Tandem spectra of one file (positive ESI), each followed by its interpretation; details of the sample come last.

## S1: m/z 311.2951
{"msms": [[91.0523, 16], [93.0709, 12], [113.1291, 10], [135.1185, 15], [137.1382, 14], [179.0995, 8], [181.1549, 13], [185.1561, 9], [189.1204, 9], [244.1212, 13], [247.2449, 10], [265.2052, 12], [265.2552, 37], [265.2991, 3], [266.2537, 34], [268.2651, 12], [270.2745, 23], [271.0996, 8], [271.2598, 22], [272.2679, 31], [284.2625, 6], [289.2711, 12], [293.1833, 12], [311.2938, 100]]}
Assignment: Ion formula probably C20H39O2+. Possibly formed in the source. Some main peaks are unassigned, so the spectrum may be mixed. Observed at 7.7 min.

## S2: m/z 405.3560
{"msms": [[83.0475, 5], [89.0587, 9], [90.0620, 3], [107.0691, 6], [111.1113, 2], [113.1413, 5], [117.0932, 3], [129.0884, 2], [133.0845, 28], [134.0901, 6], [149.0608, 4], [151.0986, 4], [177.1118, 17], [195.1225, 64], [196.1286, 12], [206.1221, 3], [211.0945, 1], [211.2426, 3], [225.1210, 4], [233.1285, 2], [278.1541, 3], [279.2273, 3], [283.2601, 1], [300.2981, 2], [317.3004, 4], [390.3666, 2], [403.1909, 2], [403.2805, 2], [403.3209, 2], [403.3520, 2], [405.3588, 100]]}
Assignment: Tentatively 2-[2-[2-(2-pentadecoxyethoxy)ethoxy]ethoxy]ethanol, CCCCCCCCCCCCCCCOCCOCCOCCOCCO or a related isomer (C23H48O5, [M+H]+). Likely class: Organooxygen compounds. Confidence 0.63. Observed at 7.8 min.
Chance of each structure for C23H48O5 [M+H]+: 2-[2-[2-(2-pentadecoxyethoxy)ethoxy]ethoxy]ethanol, CCCCCCCCCCCCCCCOCCOCCOCCOCCO 63% | none of these 37%
Annotated peaks: m/z 107.0691 C4H11O3+ | m/z 195.1225 C8H19O5+ | m/z 211.2426 C15H31+ | m/z 405.3588 C23H49O5+ (precursor)

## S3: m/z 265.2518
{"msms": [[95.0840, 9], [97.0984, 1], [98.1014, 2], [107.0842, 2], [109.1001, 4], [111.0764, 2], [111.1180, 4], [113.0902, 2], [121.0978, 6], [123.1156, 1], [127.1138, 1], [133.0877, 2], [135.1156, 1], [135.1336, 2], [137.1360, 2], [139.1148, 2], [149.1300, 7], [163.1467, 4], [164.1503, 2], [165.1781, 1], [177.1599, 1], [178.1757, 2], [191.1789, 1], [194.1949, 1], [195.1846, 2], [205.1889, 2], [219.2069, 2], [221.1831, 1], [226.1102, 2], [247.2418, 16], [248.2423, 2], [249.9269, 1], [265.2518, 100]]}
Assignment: Composition C18H33O+; not identified further. A better scan would help confirm this. Confidence 0.96. Observed at 7.8 min.
Chance of each structure for C18H32O [M+H]+: 6,10,14-trimethylpentadeca-5,9,13-trien-2-ol, CC(C)=CCCC(C)=CCCC(C)=CCCC(C)O 13% | CC1CC(O)C(C2CC3CCC2(C)C3(C)C)CC1C 5% | CC1(C)CCCC2(C)C(CCCCO)C3CCC2C31 5% | none of these 77%
Annotated peaks: m/z 95.0840 C7H11+ | m/z 107.0842 C8H11+ | m/z 109.1001 C8H13+ | m/z 123.1156 C9H15+ | m/z 135.1156 C10H15+ | m/z 163.1467 C12H19+ | m/z 191.1789 C14H23+ | m/z 247.2418 C18H31+ | m/z 265.2518 C18H33O+ (precursor)

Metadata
Source: Homo sapiens
MS platform: maXis
Preparation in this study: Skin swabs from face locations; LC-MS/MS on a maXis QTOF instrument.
Treatment: Colgate facial cleanser
Material: facial skin swab
Time: day 14, 0 hours after use
Study: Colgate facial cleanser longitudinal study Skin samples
